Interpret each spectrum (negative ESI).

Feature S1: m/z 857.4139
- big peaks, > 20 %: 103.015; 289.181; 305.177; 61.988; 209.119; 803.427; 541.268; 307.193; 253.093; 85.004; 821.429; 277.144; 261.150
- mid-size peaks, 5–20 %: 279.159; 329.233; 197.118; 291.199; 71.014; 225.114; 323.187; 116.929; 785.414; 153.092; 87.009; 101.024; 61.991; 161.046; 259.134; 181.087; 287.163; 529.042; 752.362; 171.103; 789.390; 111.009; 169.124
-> Small ions: 171.103 C9H15O3-, 169.124 C10H17O2-, 111.009 C5H3O3-, 101.024 C4H5O3-, 87.009 C3H3O3-, 71.014 C3H3O2-. Collision energy 27.5.

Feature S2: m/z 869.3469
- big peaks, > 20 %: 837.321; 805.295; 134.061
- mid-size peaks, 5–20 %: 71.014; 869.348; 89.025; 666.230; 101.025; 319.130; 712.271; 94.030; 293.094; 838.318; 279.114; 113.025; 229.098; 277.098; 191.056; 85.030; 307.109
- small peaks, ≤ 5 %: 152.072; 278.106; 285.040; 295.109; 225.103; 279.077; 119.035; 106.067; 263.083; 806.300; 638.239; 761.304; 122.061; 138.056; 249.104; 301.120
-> Losses from the precursor: CH4O to 837.321. Small ions: 113.025 C5H5O3-, 101.025 C4H5O3-, 94.030 C5H4NO-, 89.025 C3H5O3-, 85.030 C4H5O2-, 71.014 C3H3O2-. Collision energy 27.5.

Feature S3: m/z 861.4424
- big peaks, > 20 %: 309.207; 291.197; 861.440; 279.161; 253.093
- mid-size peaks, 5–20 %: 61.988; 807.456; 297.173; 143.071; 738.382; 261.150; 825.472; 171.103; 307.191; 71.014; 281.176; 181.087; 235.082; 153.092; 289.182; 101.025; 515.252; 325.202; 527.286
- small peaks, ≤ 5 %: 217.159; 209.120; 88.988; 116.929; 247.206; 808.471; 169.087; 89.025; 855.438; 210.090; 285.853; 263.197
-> Small ions: 171.103 C9H15O3-, 143.071 C7H11O3-, 101.025 C4H5O3-, 71.014 C3H3O2-. Collision energy 27.5.

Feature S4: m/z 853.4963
- big peaks, > 20 %: 309.207 [C18H29O4-]; 307.192 [C18H27O4-]; 291.197 [C18H27O3-]; 209.118 [C12H17O3-]; 325.202 [C18H29O5-]; 61.988
- mid-size peaks, 5–20 %: 171.103 [C9H15O3-]; 545.297 [C27H45O11-]; 253.093 [C9H17O8-]; 543.282 [C27H43O11-]; 153.092 [C9H13O2-]; 289.181 [C18H25O3-]; 835.486 [C45H71O14- (H2O lost)]; 197.118 [C11H17O3-]; 71.014 [C3H3O2-]; 101.024 [C4H5O3-]; 116.929; 185.118 [C10H17O3-]; 235.082 [C9H15O7-]; 165.128 [C11H17O-]; 310.212; 247.208 [C17H27O-]; 853.495 [C45H73O15- (precursor)]; 89.025 [C3H5O3-]
- small peaks, ≤ 5 %: 766.415; 125.097 [C8H13O-]; 229.144 [C12H21O4-]; 163.113 [C11H15O-]; 211.134; 308.194; 127.077; 245.191; 85.030; 227.129; 83.050; 113.025
-> Ion formula probably C45H73O15-. (p = 0.81). Collision energy 27.5.

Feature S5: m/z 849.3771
- big peaks, > 20 %: 209.119 [C12H17O3-]; 223.098 [C12H15O4-]; 59.014 [C2H3O2-]; 397.135 [C15H25O12-]; 71.014 [C3H3O2-]; 171.103 [C9H15O3-]
- mid-size peaks, 5–20 %: 89.025 [C3H5O3-]; 227.129 [C12H19O4-]; 101.025 [C4H5O3-]; 831.366 [C39H59O19- (H2O lost)]; 849.374 [C39H61O20- (precursor)]; 111.045 [C6H7O2-]; 179.108 [C11H15O2-]; 205.087 [C12H13O3-]; 813.361; 415.147 [C15H27O13-]; 61.988; 83.050 [C5H7O-]; 97.029 [C5H5O2-]; 163.113 [C11H15O-]; 85.030 [C4H5O2-]; 161.097 [C11H13O-]; 113.025 [C5H5O3-]; 125.024 [C6H5O3-]; 73.030 [C3H5O2-]; 87.009 [C3H3O3-]
- small peaks, ≤ 5 %: 235.082 [C9H15O7-]; 125.098 [C8H13O-]; 621.239 [C27H41O16-]; 119.035 [C4H7O4-]; 197.119; 165.129; 99.009; 379.126; 161.046; 179.056
-> C39H61O20-; most likely C39H62O20 as [M-H]-. No structure assigned. (p = 0.80). Collision energy 27.5.

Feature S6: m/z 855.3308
- big peaks, > 20 %: 666.231 [C33H36N3O12-]; 698.257 [C34H40N3O13-]
- mid-size peaks, 5–20 %: 134.061 [C8H8NO-]; 335.124 [C16H19N2O6-]; 94.030 [C5H4NO-]; 295.109 [C17H15N2O3-]; 336.128; 71.014 [C3H3O2-]; 307.109 [C18H15N2O3-]; 667.236; 805.295 [C40H45N4O14- (CH6O2 lost)]; 638.237 [C32H36N3O11-]; 284.033; 255.029; 293.094 [C17H13N2O3-]; 693.167; 337.130; 89.025 [C3H5O3-]; 823.310; 101.025 [C4H5O3-]; 699.266; 267.114 [C16H15N2O2-]
- small peaks, ≤ 5 %: 283.026; 279.114 [C17H15N2O2-]; 339.097; 152.072 [C8H10NO2-]; 188.072 [C11H10NO2-]; 837.324 [C41H49N4O15- (H2O lost)]; 279.078 [C16H11N2O3-]; 321.088 [C18H13N2O4-]; 620.228 [C32H34N3O10-]; 277.098 [C17H13N2O2-]; 351.100; 253.098 [C15H13N2O2-]; 113.025; 136.077
-> Ion formula probably C41H51N4O16-. (p = 0.58). Collision energy 27.5.

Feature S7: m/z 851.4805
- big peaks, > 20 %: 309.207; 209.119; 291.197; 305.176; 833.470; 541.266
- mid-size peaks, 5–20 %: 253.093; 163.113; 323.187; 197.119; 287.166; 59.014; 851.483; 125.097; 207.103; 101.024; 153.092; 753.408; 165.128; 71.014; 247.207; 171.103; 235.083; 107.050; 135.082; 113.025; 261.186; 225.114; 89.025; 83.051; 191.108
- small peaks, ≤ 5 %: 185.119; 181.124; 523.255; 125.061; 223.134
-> Losses from the precursor: H2O to 833.470. Small ions: 171.103 C9H15O3-, 165.128 C11H17O-, 163.113 C11H15O-, 135.082 C9H11O-, 125.097 C8H13O-, 113.025 C5H5O3-, 107.050 C7H7O-, 101.024 C4H5O3-, 89.025 C3H5O3-, 83.051 C5H7O-, 71.014 C3H3O2-, 59.014 C2H3O2-. Collision energy 27.5.

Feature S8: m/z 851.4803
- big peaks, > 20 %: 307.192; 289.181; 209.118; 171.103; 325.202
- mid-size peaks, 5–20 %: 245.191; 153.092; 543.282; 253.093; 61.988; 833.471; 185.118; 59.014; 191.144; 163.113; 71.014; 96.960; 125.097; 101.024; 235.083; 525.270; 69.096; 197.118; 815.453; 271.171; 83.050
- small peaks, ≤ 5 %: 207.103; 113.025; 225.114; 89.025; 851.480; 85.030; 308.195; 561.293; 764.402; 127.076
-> Losses from the precursor: H2O to 833.471. Small ions: 171.103 C9H15O3-, 163.113 C11H15O-, 101.024 C4H5O3-, 83.050 C5H7O-, 71.014 C3H3O2-, 59.014 C2H3O2-. Collision energy 27.5.

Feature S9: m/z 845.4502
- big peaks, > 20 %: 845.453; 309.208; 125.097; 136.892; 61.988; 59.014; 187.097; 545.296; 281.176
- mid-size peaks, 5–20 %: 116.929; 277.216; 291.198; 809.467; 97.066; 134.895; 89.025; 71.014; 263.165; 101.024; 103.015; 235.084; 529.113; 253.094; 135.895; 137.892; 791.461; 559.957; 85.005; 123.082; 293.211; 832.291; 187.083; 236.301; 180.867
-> Small ions: 125.097 C8H13O-, 123.082 C8H11O-, 101.024 C4H5O3-, 97.066 C6H9O-, 89.025 C3H5O3-, 71.014 C3H3O2-, 59.014 C2H3O2-. Collision energy 27.5.

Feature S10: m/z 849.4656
- big peaks, > 20 %: 305.176 [C18H25O4-]; 307.192 [C18H27O4-]; 209.118 [C12H17O3-]; 61.988; 289.181 [C18H25O3-]; 185.118 [C10H17O3-]; 287.165 [C18H23O3-]; 171.103 [C9H15O3-]
- mid-size peaks, 5–20 %: 135.082 [C9H11O-]; 253.093 [C9H17O8-]; 831.453 [C45H67O14- (H2O lost)]; 325.203 [C18H29O5-]; 59.014 [C2H3O2-]; 849.463 [C45H69O15- (precursor)]; 125.098 [C8H13O-]; 153.092 [C9H13O2-]; 71.014 [C3H3O2-]; 243.175 [C17H23O-]; 197.119 [C11H17O3-]; 101.024 [C4H5O3-]; 163.113 [C11H15O-]; 543.279; 813.448; 235.082 [C9H15O7-]; 245.190; 541.267 [C27H41O11-]; 89.024 [C3H5O3-]; 97.066 [C6H9O-]; 762.379
- small peaks, ≤ 5 %: 123.045 [C7H7O2-]; 333.208 [C20H29O4-]; 189.129 [C13H17O-]; 83.051 [C5H7O-]; 123.082 [C8H11O-]; 191.144 [C13H19O-]; 85.029 [C4H5O2-]
-> Ion formula probably C45H69O15-. (p = 0.78). Collision energy 27.5.

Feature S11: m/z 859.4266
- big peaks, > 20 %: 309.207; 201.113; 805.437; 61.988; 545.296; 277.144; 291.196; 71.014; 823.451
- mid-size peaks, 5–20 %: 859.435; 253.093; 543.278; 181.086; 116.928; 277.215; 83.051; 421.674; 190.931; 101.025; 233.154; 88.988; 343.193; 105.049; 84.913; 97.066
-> Losses from the precursor: HCl to 823.451. Small ions: 101.025 C4H5O3-, 97.066 C6H9O-, 83.051 C5H7O-, 71.014 C3H3O2-. Collision energy 27.5.

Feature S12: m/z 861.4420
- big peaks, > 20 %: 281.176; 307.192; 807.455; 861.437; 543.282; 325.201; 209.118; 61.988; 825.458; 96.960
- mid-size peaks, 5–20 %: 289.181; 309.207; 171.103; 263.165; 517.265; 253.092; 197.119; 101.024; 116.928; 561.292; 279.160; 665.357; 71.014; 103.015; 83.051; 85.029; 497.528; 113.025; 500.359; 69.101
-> Small ions: 171.103 C9H15O3-, 113.025 C5H5O3-, 101.024 C4H5O3-, 85.029 C4H5O2-, 83.051 C5H7O-, 71.014 C3H3O2-. Collision energy 27.5.

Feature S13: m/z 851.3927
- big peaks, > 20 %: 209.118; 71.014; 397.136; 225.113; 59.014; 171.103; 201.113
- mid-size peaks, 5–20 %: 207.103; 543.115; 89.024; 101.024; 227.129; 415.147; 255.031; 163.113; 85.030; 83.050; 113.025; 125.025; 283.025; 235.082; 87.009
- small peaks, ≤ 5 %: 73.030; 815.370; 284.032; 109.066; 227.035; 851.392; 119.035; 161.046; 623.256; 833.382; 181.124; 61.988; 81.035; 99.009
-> Small ions: 171.103 C9H15O3-, 163.113 C11H15O-, 125.025 C6H5O3-, 113.025 C5H5O3-, 101.024 C4H5O3-, 89.024 C3H5O3-, 87.009 C3H3O3-, 85.030 C4H5O2-, 83.050 C5H7O-, 71.014 C3H3O2-, 59.014 C2H3O2-. Collision energy 27.5.

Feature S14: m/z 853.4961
- big peaks, > 20 %: 309.207 [C18H29O4-]; 307.192 [C18H27O4-]; 209.119 [C12H17O3-]; 291.197 [C18H27O3-]; 325.202 [C18H29O5-]; 545.297 [C27H45O11-]
- mid-size peaks, 5–20 %: 835.483 [C45H71O14- (H2O lost)]; 171.103 [C9H15O3-]; 153.092 [C9H13O2-]; 543.281 [C27H43O11-]; 253.093 [C9H17O8-]; 289.181 [C18H25O3-]; 197.119 [C11H17O3-]; 71.014 [C3H3O2-]; 101.024 [C4H5O3-]; 853.495 [C45H73O15- (precursor)]; 235.082 [C9H15O7-]; 89.025 [C3H5O3-]; 766.421; 181.124 [C11H17O2-]
- small peaks, ≤ 5 %: 247.207 [C17H27O-]; 113.025 [C5H5O3-]; 153.129 [C10H17O-]; 163.113 [C11H15O-]; 185.119 [C10H17O3-]; 165.129 [C11H17O-]; 310.210; 327.218 [C18H31O5-]; 61.988; 155.108; 245.191; 125.097; 127.077; 85.030; 263.202; 525.273
-> Ion formula probably C45H73O15-. (p = 0.81). Collision energy 27.5.

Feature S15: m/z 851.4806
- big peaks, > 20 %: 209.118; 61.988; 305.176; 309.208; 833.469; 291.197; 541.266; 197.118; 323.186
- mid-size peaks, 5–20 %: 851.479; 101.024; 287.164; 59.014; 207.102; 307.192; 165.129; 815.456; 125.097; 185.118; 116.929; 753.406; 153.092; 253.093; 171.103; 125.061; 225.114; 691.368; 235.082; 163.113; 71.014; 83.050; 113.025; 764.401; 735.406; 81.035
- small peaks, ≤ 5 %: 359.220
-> Losses from the precursor: H2O to 833.469. Small ions: 171.103 C9H15O3-, 165.129 C11H17O-, 125.097 C8H13O-, 125.061 C7H9O2-, 113.025 C5H5O3-, 101.024 C4H5O3-, 83.050 C5H7O-, 81.035 C5H5O-, 71.014 C3H3O2-, 59.014 C2H3O2-. Collision energy 27.5.

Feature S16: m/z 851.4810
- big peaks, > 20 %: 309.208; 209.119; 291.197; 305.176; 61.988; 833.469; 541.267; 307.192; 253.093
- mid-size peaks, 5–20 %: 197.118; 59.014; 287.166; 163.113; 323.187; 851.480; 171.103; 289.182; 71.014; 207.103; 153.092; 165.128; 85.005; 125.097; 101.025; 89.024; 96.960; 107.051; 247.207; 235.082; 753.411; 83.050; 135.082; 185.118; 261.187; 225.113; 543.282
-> Small ions: 171.103 C9H15O3-, 163.113 C11H15O-, 135.082 C9H11O-, 125.097 C8H13O-, 107.051 C7H7O-, 101.025 C4H5O3-, 89.024 C3H5O3-, 83.050 C5H7O-, 71.014 C3H3O2-, 59.014 C2H3O2-. Collision energy 27.5.

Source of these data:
Species named by the depositors: Aconitum carmichaelii
MS platform: Q Exactive
Dataset: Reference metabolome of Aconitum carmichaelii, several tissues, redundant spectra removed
